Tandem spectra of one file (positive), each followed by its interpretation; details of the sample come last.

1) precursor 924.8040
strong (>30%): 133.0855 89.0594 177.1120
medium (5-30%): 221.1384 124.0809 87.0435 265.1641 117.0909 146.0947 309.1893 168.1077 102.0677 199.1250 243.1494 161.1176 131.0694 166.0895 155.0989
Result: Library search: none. No confident formula. By mass alone: 161.1176 C8H17O3+, 89.0594 C4H9O2+, 87.0435 C4H7O2+. Commonly read as 89.0594 (polyethylene glycol unit), though other structures fit. Elutes at 4.6 min.

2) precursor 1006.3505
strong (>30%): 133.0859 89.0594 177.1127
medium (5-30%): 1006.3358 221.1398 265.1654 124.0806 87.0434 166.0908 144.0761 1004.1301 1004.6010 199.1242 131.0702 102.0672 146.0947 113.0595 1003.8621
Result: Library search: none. No confident formula. By mass alone: 144.0761 C5H10N3O2+, 89.0594 C4H9O2+, 87.0434 C4H7O2+. Commonly read as 89.0594 (polyethylene glycol unit), though other structures fit. Elutes at 4.6 min.

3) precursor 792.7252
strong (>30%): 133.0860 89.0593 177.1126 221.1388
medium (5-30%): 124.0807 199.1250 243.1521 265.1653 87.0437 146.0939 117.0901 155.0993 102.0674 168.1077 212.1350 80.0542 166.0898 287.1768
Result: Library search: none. No confident formula. By mass alone: 89.0593 C4H9O2+, 87.0437 C4H7O2+. Commonly read as 89.0593 (polyethylene glycol unit), though other structures fit. Elutes at 4.5 min.

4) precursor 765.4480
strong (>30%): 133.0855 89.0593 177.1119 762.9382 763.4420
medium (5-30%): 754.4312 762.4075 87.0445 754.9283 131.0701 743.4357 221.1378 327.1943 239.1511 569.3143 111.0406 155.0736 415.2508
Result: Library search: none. No confident formula. By mass alone: 89.0593 C4H9O2+, 87.0445 C4H7O2+. Commonly read as 89.0593 (polyethylene glycol unit), though other structures fit. Elutes at 3.8 min.

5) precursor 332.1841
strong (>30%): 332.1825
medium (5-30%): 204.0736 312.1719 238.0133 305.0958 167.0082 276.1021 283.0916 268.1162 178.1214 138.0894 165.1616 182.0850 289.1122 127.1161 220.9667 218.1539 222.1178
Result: Ion formula C17H27NNaO4+; adduct and structure open. This ion alone may not settle the call. Elutes at 2.7 min.

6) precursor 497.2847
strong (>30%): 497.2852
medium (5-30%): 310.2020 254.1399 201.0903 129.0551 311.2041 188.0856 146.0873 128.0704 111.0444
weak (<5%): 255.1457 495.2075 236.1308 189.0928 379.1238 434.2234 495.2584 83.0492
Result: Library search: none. No confident formula. By mass alone: 129.0551 C6H9O3+, 111.0444 C6H7O2+, 83.0492 C5H7O+. Elutes at 2.8 min.

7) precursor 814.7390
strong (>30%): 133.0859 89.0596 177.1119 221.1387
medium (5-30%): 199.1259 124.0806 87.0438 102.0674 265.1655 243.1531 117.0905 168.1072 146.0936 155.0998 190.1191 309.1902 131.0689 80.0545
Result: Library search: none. No confident formula. By mass alone: 89.0596 C4H9O2+, 87.0438 C4H7O2+. Commonly read as 89.0596 (polyethylene glycol unit), though other structures fit. Elutes at 4.5 min.

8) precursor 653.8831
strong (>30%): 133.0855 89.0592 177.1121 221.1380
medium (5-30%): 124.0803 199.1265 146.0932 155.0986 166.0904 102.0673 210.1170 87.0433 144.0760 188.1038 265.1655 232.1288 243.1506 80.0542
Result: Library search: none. No confident formula. By mass alone: 144.0760 C5H10N3O2+, 89.0592 C4H9O2+, 87.0433 C4H7O2+. Commonly read as 89.0592 (polyethylene glycol unit), though other structures fit. Elutes at 4.3 min.

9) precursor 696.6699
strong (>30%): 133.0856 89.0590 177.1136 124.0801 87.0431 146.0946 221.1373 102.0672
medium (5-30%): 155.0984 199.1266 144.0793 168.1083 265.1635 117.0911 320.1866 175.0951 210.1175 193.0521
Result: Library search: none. No confident formula. By mass alone: 117.0911 C6H13O2+, 89.0590 C4H9O2+, 87.0431 C4H7O2+. Commonly read as 89.0590 (polyethylene glycol unit), though other structures fit. Elutes at 4.7 min.

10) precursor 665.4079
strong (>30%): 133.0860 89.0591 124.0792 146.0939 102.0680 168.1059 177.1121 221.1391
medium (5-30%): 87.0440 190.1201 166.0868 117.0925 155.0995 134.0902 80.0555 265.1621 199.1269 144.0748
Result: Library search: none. No confident formula. By mass alone: 166.0868 C9H12NO2+, 89.0591 C4H9O2+, 87.0440 C4H7O2+. Commonly read as 89.0591 (polyethylene glycol unit), though other structures fit. Elutes at 4.8 min.

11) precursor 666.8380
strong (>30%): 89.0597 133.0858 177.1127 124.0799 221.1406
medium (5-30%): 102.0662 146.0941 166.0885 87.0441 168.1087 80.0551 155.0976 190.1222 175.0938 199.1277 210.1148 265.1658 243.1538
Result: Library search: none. No confident formula. By mass alone: 89.0597 C4H9O2+, 87.0441 C4H7O2+. Commonly read as 89.0597 (polyethylene glycol unit), though other structures fit. Elutes at 4.7 min.

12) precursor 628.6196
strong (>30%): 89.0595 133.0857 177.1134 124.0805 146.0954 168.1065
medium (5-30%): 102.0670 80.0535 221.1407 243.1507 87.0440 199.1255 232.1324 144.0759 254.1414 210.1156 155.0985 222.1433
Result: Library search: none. No confident formula. By mass alone: 146.0954 C10H12N+, 144.0759 C5H10N3O2+, 89.0595 C4H9O2+, 87.0440 C4H7O2+. Commonly read as 89.0595 (polyethylene glycol unit), though other structures fit. Elutes at 4.8 min.

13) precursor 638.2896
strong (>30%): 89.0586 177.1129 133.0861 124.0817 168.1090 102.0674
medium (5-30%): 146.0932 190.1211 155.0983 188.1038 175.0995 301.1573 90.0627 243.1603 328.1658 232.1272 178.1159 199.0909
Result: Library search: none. No confident formula. By mass alone: 89.0586 C4H9O2+. Commonly read as 89.0586 (polyethylene glycol unit), though other structures fit. Elutes at 4.8 min.

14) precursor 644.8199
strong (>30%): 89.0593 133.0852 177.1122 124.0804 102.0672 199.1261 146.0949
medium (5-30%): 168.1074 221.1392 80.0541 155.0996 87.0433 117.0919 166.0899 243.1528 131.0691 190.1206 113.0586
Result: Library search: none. No confident formula. By mass alone: 89.0593 C4H9O2+, 87.0433 C4H7O2+. Commonly read as 89.0593 (polyethylene glycol unit), though other structures fit. Elutes at 4.7 min.

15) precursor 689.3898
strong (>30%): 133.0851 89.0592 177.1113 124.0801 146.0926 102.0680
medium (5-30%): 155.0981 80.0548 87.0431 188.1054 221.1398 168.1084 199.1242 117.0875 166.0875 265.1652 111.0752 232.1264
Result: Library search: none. No confident formula. By mass alone: 89.0592 C4H9O2+, 87.0431 C4H7O2+. Commonly read as 89.0592 (polyethylene glycol unit), though other structures fit. Elutes at 4.7 min.

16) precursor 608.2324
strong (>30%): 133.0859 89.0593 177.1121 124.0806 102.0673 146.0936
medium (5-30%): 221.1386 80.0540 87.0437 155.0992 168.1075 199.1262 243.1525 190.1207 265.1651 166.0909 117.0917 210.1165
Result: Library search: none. No confident formula. By mass alone: 117.0917 C6H13O2+, 89.0593 C4H9O2+, 87.0437 C4H7O2+. Commonly read as 89.0593 (polyethylene glycol unit), though other structures fit. Elutes at 4.6 min.

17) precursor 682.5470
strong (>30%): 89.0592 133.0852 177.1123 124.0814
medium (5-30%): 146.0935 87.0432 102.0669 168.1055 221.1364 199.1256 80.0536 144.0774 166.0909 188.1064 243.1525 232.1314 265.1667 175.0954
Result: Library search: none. No confident formula. By mass alone: 89.0592 C4H9O2+, 87.0432 C4H7O2+. Commonly read as 89.0592 (polyethylene glycol unit), though other structures fit. Elutes at 4.7 min.

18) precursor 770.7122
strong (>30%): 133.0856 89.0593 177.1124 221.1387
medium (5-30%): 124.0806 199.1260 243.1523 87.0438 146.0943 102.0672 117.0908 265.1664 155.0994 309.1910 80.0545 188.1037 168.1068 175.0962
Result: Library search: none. No confident formula. By mass alone: 89.0593 C4H9O2+, 87.0438 C4H7O2+. Commonly read as 89.0593 (polyethylene glycol unit), though other structures fit. Elutes at 4.4 min.

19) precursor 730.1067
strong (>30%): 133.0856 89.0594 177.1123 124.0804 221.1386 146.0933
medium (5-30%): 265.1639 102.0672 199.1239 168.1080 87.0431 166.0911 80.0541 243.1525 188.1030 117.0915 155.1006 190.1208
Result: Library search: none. No confident formula. By mass alone: 117.0915 C6H13O2+, 89.0594 C4H9O2+, 87.0431 C4H7O2+. Commonly read as 89.0594 (polyethylene glycol unit), though other structures fit. Elutes at 4.7 min.

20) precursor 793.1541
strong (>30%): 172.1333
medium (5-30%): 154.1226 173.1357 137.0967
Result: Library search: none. No confident formula. By mass alone: 172.1333 C9H18NO2+, 154.1226 C9H16NO+, 137.0967 C9H13O+. Elutes at 2.4 min.

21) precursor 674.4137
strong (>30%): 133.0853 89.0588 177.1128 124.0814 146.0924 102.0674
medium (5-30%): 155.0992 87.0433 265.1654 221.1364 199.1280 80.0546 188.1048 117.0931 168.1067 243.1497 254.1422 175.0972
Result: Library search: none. No confident formula. By mass alone: 89.0588 C4H9O2+, 87.0433 C4H7O2+. Commonly read as 89.0588 (polyethylene glycol unit), though other structures fit. Elutes at 4.7 min.

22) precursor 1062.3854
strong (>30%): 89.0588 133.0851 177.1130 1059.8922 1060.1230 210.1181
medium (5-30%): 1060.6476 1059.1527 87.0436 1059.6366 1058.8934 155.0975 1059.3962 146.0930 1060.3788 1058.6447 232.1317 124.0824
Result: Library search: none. No confident formula. By mass alone: 89.0588 C4H9O2+, 87.0436 C4H7O2+. Commonly read as 89.0588 (polyethylene glycol unit), though other structures fit. Elutes at 4.6 min.

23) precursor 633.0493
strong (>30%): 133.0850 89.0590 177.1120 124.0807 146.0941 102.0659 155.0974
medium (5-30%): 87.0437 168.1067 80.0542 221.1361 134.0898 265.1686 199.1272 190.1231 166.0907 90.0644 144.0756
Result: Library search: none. No confident formula. By mass alone: 144.0756 C5H10N3O2+, 89.0590 C4H9O2+, 87.0437 C4H7O2+. Commonly read as 89.0590 (polyethylene glycol unit), though other structures fit. Elutes at 4.8 min.

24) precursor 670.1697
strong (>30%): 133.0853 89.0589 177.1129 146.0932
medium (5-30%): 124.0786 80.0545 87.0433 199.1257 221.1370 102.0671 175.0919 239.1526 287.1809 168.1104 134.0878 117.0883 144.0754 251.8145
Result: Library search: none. No confident formula. By mass alone: 89.0589 C4H9O2+, 87.0433 C4H7O2+. Commonly read as 89.0589 (polyethylene glycol unit), though other structures fit. Elutes at 4.8 min.

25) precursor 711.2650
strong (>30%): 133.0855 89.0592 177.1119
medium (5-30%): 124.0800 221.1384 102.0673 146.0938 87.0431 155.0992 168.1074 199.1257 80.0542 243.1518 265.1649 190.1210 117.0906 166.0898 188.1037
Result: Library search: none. No confident formula. By mass alone: 89.0592 C4H9O2+, 87.0431 C4H7O2+. Commonly read as 89.0592 (polyethylene glycol unit), though other structures fit. Elutes at 4.6 min.

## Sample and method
Species: Homo sapiens
Acquired on: maXis
Study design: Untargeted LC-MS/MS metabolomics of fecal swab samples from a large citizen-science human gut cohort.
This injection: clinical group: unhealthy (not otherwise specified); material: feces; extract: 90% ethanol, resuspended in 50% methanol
Dataset: AmericanGut3K dataset
